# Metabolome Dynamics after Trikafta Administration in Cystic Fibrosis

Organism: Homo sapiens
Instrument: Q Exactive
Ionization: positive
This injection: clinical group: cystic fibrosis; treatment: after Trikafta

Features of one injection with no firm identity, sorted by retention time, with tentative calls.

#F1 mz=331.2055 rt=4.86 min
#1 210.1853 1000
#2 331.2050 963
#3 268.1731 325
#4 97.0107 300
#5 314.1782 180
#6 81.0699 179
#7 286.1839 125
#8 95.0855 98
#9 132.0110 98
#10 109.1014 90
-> Ion C16H31N2O3S+, likely [M+H]+ of C16H30N2O3S; structure open. Confidence 0.82.
Peaks: 81.0699: C6H9+; 95.0855: C7H11+; 97.0107: C5H5S+; 109.1014: C8H13+; 132.0110: C4H6NO2S+; 210.1853: C13H24NO+; 268.1731: C15H26NOS+ loss of CH5NO2; 286.1839: C15H28NO2S+ loss of CH3NO; 314.1782: C16H28NO3S+ loss of NH3; 331.2050: C16H31N2O3S+ (precursor)

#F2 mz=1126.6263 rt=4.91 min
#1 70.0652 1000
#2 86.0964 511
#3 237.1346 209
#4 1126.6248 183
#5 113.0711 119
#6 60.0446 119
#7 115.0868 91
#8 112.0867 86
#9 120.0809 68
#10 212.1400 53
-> By mass alone: 120.0809 C8H10N+, 115.0868 C5H11N2O+, 113.0711 C5H9N2O+, 112.0867 C5H10N3+, 86.0964 C5H12N+, 70.0652 C4H8N+, 60.0446 C2H6NO+.

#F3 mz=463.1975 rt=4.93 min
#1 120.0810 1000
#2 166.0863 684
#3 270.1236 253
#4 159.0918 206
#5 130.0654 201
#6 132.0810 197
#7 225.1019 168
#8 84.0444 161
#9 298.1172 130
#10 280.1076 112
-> Tentatively O=C1CCC(C(=O)NC(Cc2c[nH]c3ccccc23)C(=O)NC(Cc2ccccc2)C(=O)O)N1 or a related isomer (C25H26N4O5, [M+H]+). Likely class: Carboxylic acids and derivatives. Confidence 0.54.
Peaks: 84.0444: C4H6NO+; 120.0810: C8H10N+; 130.0654: C9H8N+; 132.0810: C9H10N+; 159.0918: C10H11N2+; 166.0863: C9H12NO2+; 225.1019: C14H13N2O+; 270.1236: C15H16N3O2+; 280.1076: C16H14N3O2+
Structure candidates for C25H26N4O5 [M+H]+, most likely first: O=C1CCC(C(=O)NC(Cc2c[nH]c3ccccc23)C(=O)NC(Cc2ccccc2)C(=O)O)N1 0.54; not listed 0.46

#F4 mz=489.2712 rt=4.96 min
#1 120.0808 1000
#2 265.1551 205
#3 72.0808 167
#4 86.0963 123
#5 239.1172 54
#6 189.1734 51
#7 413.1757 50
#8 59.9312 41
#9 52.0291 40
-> Ion C25H37N4O6+, likely [M+H]+ of C25H36N4O6; structure open. Likely class: Polypeptides. Confidence 0.87.
Peaks: 72.0808: C4H10N+; 86.0963: C5H12N+; 120.0808: C8H10N+; 239.1172: C15H15N2O+; 265.1551: C14H21N2O3+
Structure candidates for C25H36N4O6 [M+H]+, most likely first: CCC(C)C(NC(=O)C1CCC(=O)N1)C(=O)NC(Cc1ccccc1)C(=O)NC(C(=O)O)C(C)C (in silico) 0.10; CC(C)CC(NC(=O)C1CCC(=O)N1)C(=O)NC(Cc1ccccc1)C(=O)NC(C(=O)O)C(C)C (in silico) 0.06; not listed 0.84

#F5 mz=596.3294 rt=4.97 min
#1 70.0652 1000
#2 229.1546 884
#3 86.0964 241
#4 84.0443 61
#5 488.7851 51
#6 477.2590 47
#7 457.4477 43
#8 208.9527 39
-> By mass alone: 86.0964 C5H12N+, 84.0443 C4H6NO+, 70.0652 C4H8N+.

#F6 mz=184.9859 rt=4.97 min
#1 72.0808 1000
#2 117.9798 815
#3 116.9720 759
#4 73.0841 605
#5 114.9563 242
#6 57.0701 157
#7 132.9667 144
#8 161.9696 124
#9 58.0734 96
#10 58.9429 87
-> Reads as inorganic or metal-containing ion. Confidence 0.80.

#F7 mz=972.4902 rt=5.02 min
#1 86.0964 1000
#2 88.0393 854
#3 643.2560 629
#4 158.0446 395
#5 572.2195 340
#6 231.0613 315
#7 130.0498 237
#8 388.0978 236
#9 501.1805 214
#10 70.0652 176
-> By mass alone: 130.0498 C5H8NO3+, 88.0393 C3H6NO2+, 86.0964 C5H12N+, 70.0652 C4H8N+.

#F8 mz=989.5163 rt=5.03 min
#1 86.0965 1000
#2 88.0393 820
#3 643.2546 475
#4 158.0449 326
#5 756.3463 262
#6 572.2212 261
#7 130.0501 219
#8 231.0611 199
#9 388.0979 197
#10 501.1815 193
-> By mass alone: 158.0449 C6H8NO4+, 130.0501 C5H8NO3+, 88.0393 C3H6NO2+, 86.0965 C5H12N+.

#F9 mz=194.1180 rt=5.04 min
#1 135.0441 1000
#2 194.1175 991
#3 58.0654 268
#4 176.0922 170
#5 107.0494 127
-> [M]+ of C11H16NO2; best candidate, uncertain: (4-carboxyphenyl)methyl-trimethylazanium, C[N+](C)(C)Cc1ccc(C(=O)O)cc1. Confidence 0.57.
Peaks: 58.0654: C3H8N+; 107.0494: C7H7O+ loss of C4H9NO; 135.0441: C8H7O2+ loss of C3H9N; 194.1175: C11H16NO2+ (precursor)
Structure candidates for C11H16NO2 [M]+, most likely first: (4-carboxyphenyl)methyl-trimethylazanium, C[N+](C)(C)Cc1ccc(C(=O)O)cc1 0.57; (3-carboxyphenyl)methyl-trimethylazanium, C[N+](C)(C)Cc1cccc(C(=O)O)c1 0.06; not listed 0.37

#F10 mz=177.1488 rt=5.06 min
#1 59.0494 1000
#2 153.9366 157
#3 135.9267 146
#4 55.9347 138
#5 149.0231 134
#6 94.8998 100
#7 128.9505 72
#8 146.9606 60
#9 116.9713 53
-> Tentative composition C9H21O3+. Confidence 0.53.
Peaks: 59.0494: C3H7O+

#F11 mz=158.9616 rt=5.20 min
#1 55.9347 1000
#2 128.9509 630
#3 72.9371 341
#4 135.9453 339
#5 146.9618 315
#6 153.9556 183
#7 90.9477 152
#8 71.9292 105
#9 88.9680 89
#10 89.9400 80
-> Reads as inorganic or metal-containing ion. Confidence 0.80.

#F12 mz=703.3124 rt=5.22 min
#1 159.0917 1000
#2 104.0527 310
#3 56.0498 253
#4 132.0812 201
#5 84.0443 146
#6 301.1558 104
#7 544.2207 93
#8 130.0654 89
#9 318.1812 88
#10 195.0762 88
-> Ion C33H47N6O9S+, likely [M+H]+ of C33H46N6O9S; structure open. Confidence 0.86.
Peaks: 56.0498: C3H6N+; 84.0443: C4H6NO+; 104.0527: C4H10NS+; 130.0654: C9H8N+; 132.0812: C9H10N+; 159.0917: C10H11N2+; 195.0762: C9H11N2O3+; 301.1558: C17H21N2O3+; 318.1812: C17H24N3O3+

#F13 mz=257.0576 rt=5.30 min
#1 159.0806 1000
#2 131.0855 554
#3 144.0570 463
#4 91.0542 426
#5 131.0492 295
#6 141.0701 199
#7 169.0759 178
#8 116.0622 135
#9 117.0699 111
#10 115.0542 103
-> Tentative composition C11H14O5P+. Confidence 0.61.
Peaks: 91.0542: C7H7+; 115.0542: C9H7+; 116.0622: C9H8+•; 117.0699: C9H9+; 131.0492: C9H7O+; 131.0855: C10H11+; 141.0701: C11H9+; 144.0570: C10H8O+•; 159.0806: C11H11O+ loss of H3PO4

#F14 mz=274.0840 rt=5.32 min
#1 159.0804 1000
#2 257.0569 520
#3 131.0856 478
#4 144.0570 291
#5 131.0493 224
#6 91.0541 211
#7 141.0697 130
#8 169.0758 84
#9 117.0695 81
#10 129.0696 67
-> Tentative composition C11H17NO5P+. Confidence 0.63.
Peaks: 91.0541: C7H7+; 117.0695: C9H9+; 129.0696: C10H9+; 131.0493: C9H7O+; 131.0856: C10H11+; 141.0697: C11H9+; 257.0569: C11H14O5P+ loss of NH3

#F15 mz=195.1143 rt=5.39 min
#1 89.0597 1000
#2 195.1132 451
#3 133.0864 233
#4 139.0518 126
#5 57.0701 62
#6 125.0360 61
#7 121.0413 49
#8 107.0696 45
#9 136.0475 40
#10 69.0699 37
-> Tentative composition C8H20O3P+. This scan alone may not settle the call.

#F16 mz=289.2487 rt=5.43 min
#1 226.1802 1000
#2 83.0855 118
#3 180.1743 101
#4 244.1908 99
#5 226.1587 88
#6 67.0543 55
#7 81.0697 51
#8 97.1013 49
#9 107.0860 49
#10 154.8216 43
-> Tentative composition C15H33N2O3+. Confidence 0.50.
Peaks: 67.0543: C5H7+; 81.0697: C6H9+; 83.0855: C6H11+; 97.1013: C7H13+; 107.0860: C8H11+; 180.1743: C12H22N+; 226.1802: C13H24NO2+ loss of C2H9NO; 244.1908: C13H26NO3+ loss of C2H7N

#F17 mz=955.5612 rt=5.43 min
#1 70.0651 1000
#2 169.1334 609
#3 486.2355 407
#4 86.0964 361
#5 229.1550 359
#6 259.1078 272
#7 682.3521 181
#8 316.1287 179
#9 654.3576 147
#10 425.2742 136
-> By mass alone: 169.1334 C9H17N2O+, 86.0964 C5H12N+, 70.0651 C4H8N+.

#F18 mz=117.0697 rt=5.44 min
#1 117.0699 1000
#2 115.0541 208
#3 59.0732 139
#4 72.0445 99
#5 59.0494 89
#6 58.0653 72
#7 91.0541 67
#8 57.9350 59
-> Composition C9H9+; not identified further.

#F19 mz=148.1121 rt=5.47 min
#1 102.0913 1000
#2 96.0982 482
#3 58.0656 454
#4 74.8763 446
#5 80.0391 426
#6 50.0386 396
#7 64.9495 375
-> Composition C10H14N+; not identified further. This scan alone may not settle the call.

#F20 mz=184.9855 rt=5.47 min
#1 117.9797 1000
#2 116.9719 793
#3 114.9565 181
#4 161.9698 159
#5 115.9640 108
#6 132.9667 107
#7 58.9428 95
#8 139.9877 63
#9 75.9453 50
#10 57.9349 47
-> Reads as inorganic or metal-containing ion. Confidence 0.80.

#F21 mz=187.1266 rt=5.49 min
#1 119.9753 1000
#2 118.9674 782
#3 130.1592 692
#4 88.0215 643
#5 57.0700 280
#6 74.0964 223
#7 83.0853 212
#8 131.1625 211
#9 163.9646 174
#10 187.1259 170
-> Composition C9H19N2S+; not identified further. This scan alone may not settle the call.

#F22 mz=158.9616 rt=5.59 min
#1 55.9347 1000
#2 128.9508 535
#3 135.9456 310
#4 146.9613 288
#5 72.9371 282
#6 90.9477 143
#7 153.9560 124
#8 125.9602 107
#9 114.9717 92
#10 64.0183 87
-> Reads as inorganic or metal-containing ion. Confidence 0.80.

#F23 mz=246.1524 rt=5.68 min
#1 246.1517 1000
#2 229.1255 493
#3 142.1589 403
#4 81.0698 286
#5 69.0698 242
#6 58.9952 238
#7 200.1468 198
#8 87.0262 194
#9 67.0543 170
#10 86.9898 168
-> [M+H]+ of C12H23NO2S; best candidate, uncertain: 2-octyl-1,3-thiazolidine-4-carboxylic acid, CCCCCCCCC1NC(C(=O)O)CS1. Likely class: Carboxylic acids and derivatives. Confidence 0.69.
Peaks: 58.9952: C2H3S+; 67.0543: C5H7+; 69.0698: C5H9+; 81.0698: C6H9+; 86.9898: C3H3OS+; 87.0262: C4H7S+; 142.1589: C9H20N+; 200.1468: C11H22NS+ loss of CH2O2; 229.1255: C12H21O2S+ loss of NH3; 246.1517: C12H24NO2S+ (precursor)
Structure candidates for C12H23NO2S [M+H]+, most likely first: 2-octyl-1,3-thiazolidine-4-carboxylic acid, CCCCCCCCC1NC(C(=O)O)CS1 0.69; not listed 0.31

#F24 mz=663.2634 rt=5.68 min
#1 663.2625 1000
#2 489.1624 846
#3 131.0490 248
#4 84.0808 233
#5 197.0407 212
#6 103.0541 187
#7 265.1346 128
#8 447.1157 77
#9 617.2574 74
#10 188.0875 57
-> By mass alone: 103.0541 C8H7+, 84.0808 C5H10N+.

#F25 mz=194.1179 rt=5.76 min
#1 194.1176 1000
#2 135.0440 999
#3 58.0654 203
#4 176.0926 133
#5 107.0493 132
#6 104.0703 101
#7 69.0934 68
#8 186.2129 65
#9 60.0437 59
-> [M]+ of C11H16NO2; best candidate, uncertain: (4-carboxyphenyl)methyl-trimethylazanium, C[N+](C)(C)Cc1ccc(C(=O)O)cc1. Confidence 0.56.
Peaks: 58.0654: C3H8N+; 60.0437: C2H6NO+; 104.0703: C4H10NO2+ loss of C7H6; 107.0493: C7H7O+ loss of C4H9NO; 135.0440: C8H7O2+ loss of C3H9N; 194.1176: C11H16NO2+ (precursor)
Structure candidates for C11H16NO2 [M]+, most likely first: (4-carboxyphenyl)methyl-trimethylazanium, C[N+](C)(C)Cc1ccc(C(=O)O)cc1 0.56; (3-carboxyphenyl)methyl-trimethylazanium, C[N+](C)(C)Cc1cccc(C(=O)O)c1 0.06; not listed 0.38

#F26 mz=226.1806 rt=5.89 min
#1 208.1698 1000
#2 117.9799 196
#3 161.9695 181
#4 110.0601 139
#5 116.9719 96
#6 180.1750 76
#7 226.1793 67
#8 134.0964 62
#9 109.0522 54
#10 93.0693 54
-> Ion C13H24NO2+, likely [M+H]+ of C13H23NO2; structure open. Confidence 0.85.
Peaks: 93.0693: C7H9+; 110.0601: C6H8NO+; 180.1750: C12H22N+ loss of CH2O2; 208.1698: C13H22NO+ loss of H2O; 226.1793: C13H24NO2+ (precursor)

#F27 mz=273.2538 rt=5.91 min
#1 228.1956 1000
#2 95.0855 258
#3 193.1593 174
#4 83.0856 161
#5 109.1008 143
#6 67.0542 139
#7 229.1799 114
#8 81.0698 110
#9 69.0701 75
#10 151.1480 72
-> Tentative composition C15H33N2O2+. This scan alone may not settle the call. Confidence 0.77.
Peaks: 67.0542: C5H7+; 69.0701: C5H9+; 81.0698: C6H9+; 83.0856: C6H11+; 95.0855: C7H11+; 109.1008: C8H13+; 228.1956: C13H26NO2+ loss of C2H7N

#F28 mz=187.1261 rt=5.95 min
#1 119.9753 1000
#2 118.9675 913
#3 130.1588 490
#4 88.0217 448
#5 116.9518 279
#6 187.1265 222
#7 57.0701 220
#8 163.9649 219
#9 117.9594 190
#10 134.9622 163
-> Tentative composition C9H19N2S+. The call may need more than this one scan.

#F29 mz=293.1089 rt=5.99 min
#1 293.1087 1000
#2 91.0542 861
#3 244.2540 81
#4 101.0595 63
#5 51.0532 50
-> Tentative composition C19H18OP+. This scan alone may not settle the call.

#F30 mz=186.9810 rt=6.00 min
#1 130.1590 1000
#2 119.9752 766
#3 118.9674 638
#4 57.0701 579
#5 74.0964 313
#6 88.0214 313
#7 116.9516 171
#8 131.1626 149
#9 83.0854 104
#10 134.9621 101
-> Reads as inorganic or metal-containing ion. This scan alone may not settle the call. Confidence 0.78.
